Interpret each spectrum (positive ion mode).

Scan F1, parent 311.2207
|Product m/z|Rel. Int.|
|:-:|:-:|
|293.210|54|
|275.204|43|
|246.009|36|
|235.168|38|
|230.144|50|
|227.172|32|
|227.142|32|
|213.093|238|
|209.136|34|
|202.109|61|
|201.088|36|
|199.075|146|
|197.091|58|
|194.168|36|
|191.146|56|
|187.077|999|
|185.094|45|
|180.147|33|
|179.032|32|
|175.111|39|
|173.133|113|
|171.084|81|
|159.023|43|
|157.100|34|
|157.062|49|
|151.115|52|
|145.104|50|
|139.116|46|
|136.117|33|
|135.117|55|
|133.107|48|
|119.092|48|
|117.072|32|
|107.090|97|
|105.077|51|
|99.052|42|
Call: Ion formula probably C18H31O4+. Some main peaks are unassigned, so the spectrum may be mixed. Eluted at 4.6 min.

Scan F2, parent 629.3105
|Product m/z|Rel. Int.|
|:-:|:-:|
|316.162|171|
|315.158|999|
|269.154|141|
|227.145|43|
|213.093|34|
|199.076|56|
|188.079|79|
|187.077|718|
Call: Peaks explained: 269.154 C18H21O2+, 227.145 C16H19O+, 199.076 C13H11O2+, 187.077 C12H11O2+. Ion formula C38H45O8+; adduct and structure open. Eluted at 4.7 min.

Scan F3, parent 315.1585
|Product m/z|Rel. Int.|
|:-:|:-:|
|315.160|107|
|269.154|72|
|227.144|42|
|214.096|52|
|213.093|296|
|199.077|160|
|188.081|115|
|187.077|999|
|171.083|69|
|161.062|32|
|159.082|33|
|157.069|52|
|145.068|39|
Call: [M+H]+ of C19H22O4; best candidate, uncertain: CC(=O)c1ccc2c(c1)C(=O)CC1C(C)(C(=O)O)CCCC21C. Eluted at 4.7 min.
Structure candidates for C19H22O4 [M+H]+, most likely first: 0.60 CC(=O)c1ccc2c(c1)C(=O)CC1C(C)(C(=O)O)CCCC21C; 0.40 not listed

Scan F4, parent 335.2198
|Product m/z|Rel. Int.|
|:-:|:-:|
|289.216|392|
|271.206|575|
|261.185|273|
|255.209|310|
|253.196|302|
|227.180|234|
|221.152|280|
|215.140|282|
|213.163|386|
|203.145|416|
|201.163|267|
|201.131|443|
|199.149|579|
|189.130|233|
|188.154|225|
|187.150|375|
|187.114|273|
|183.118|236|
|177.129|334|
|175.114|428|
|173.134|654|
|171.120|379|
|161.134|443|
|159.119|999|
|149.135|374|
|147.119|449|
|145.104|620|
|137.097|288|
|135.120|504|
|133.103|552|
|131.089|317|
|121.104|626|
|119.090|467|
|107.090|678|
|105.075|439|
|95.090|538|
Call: Mass differences fit CH2O2 to 289.216, CH2O2 + H2O to 271.206. Peaks explained: 271.206 C19H27O+, 199.149 C15H19+, 175.114 C12H15O+, 173.134 C13H17+, 147.119 C11H15+, 133.103 C10H13+. Ion C20H31O4+, likely [M+H]+ of C20H30O4; structure open. Some main peaks are unassigned, so the spectrum may be mixed. Eluted at 4.7 min.

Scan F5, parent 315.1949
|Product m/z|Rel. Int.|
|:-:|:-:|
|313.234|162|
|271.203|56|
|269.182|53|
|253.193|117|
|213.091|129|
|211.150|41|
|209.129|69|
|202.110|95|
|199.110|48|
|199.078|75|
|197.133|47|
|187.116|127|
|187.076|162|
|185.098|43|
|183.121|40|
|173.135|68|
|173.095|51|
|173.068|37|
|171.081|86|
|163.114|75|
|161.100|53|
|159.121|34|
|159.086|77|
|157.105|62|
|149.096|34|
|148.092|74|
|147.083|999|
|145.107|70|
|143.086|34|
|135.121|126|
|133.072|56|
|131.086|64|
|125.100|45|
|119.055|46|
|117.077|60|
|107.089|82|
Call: Ion C20H27O3+, likely [M+H]+ of C20H26O3; structure open. Some main peaks are unassigned, so the spectrum may be mixed. Eluted at 4.8 min.

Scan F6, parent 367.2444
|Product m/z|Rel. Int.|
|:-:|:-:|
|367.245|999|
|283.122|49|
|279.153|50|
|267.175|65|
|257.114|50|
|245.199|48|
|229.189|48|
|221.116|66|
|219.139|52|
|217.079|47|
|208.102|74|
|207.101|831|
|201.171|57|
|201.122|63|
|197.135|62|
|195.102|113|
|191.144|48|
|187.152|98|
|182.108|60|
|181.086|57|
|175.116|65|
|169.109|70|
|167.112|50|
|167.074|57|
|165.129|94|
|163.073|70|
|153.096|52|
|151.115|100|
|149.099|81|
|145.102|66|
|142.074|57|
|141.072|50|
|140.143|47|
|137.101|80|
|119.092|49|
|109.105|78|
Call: Fragments with one fitting formula: 145.102 C11H13+, 140.143 C9H18N+. Eluted at 4.9 min.

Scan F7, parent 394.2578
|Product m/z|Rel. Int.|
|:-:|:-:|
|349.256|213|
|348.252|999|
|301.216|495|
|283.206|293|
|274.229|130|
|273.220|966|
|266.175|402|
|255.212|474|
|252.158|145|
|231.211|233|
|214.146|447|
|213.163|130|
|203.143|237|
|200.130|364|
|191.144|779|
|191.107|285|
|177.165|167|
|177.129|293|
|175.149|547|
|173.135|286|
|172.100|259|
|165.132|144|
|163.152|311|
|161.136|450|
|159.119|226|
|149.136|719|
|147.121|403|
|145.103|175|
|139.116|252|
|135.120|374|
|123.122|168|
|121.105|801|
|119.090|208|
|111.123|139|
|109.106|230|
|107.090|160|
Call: Unassigned. Eluted at 4.9 min.

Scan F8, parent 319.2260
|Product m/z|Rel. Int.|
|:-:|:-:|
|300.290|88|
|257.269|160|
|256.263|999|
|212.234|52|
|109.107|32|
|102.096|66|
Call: Ion C20H31O3+, likely [M+H]+ of C20H30O3; structure open. Some main peaks are unassigned, so the spectrum may be mixed. Eluted at 4.9 min.

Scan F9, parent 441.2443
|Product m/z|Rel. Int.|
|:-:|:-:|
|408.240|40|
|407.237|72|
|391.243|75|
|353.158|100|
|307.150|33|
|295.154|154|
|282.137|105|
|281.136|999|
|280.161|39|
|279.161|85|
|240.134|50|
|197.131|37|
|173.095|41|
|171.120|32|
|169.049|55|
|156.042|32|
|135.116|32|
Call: Ion formula probably C21H38NaO8+. Eluted at 5.0 min.

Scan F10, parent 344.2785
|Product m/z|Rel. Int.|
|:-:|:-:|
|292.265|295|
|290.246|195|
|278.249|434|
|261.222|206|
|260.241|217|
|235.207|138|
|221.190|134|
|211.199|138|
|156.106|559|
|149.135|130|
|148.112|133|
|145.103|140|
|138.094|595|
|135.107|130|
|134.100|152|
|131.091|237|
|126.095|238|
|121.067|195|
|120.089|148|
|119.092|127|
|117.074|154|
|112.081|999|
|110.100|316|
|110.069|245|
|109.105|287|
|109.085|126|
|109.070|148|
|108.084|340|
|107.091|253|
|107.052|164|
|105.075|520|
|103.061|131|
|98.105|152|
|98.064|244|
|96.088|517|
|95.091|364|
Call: Ion formula C19H38NO4+; adduct and structure open. This scan alone may not settle the call. Some main peaks are unassigned, so the spectrum may be mixed. Eluted at 5.0 min.

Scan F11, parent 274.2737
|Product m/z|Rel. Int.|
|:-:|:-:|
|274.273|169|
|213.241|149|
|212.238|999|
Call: Tentatively Lauryldiethanolamine, CCCCCCCCCCCCN(CCO)CCO or a related isomer (C16H35NO2, [M+H]+). Eluted at 5.0 min.
Structure candidates for C16H35NO2 [M+H]+, most likely first: 0.67 Lauryldiethanolamine, CCCCCCCCCCCCN(CCO)CCO; 0.33 not listed

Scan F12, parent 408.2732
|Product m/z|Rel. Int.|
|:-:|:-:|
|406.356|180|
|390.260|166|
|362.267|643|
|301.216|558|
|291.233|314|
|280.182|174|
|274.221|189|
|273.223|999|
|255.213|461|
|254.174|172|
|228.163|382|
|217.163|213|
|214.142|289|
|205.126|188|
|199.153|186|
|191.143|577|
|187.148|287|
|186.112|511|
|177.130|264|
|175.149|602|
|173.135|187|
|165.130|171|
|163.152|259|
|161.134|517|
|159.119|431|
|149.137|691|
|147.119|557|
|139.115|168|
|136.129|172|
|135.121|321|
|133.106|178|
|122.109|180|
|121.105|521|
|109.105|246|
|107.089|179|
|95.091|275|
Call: Fragments with one fitting formula: 161.134 C12H17+. Eluted at 5.1 min.

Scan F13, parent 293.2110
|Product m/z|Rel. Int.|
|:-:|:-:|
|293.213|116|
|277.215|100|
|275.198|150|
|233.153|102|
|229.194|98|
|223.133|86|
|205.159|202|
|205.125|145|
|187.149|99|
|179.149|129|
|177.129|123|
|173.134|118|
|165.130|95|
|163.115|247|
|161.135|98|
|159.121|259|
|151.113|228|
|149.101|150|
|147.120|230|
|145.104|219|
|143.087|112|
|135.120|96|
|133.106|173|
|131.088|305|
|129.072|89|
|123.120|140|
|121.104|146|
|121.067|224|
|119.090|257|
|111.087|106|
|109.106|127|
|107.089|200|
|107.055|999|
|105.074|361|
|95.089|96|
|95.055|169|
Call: Ion formula C18H29O3+; adduct and structure open. This scan alone may not settle the call. Some main peaks are unassigned, so the spectrum may be mixed. Eluted at 5.1 min.

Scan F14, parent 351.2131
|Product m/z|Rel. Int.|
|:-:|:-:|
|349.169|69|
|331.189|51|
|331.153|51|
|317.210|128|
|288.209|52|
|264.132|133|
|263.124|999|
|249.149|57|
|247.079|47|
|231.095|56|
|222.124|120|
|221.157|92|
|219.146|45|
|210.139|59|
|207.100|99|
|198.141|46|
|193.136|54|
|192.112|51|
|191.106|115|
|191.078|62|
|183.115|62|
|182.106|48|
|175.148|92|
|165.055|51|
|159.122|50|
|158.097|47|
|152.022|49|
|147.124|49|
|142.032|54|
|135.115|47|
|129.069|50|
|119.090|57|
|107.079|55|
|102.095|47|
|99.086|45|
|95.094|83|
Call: Ion formula C18H32NaO5+; adduct and structure open. This scan alone may not settle the call. Eluted at 5.1 min.

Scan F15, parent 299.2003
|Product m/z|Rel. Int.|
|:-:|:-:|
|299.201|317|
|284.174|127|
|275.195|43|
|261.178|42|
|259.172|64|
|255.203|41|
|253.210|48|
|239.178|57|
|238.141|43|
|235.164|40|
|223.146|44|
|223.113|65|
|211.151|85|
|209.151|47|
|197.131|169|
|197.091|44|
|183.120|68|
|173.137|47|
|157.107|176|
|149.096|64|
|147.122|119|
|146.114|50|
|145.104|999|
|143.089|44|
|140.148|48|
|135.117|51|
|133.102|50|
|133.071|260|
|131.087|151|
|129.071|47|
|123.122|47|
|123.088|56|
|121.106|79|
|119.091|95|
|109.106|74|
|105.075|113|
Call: Ion formula C20H27O2+; adduct and structure open. This scan alone may not settle the call. Some main peaks are unassigned, so the spectrum may be mixed. Eluted at 5.2 min.

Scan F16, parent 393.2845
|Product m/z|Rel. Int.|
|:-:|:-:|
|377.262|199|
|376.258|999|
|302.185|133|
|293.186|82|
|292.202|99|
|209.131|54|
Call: Ion formula C21H37N4O3+; adduct and structure open. Another ion of the same compound would help confirm this. Eluted at 5.2 min.

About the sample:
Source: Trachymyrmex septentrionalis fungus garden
Instrument: maXis
Sample: treatment: untreated (dry); extract: dichloromethane:methanol 2:1; time: day 4; material: fungus garden
Data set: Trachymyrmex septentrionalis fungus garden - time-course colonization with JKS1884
